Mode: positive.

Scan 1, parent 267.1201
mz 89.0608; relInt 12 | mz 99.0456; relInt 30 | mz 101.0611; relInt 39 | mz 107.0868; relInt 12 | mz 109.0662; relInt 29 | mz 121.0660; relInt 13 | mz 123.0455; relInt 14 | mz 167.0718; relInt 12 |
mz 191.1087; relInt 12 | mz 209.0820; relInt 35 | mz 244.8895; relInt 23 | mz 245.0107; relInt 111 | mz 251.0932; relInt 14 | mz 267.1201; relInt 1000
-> Ion formula probably C12H20NaO5+. A better scan would help confirm this. Observed at 1.4 min.

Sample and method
Source given for the study: environmental samples
Mass spectrometer: Q Exactive
Study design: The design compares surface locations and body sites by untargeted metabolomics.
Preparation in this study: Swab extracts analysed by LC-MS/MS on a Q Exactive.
Sample metadata: material: car surface swab; area: Driver
Data set: MS Human habitat Group 3
Tags: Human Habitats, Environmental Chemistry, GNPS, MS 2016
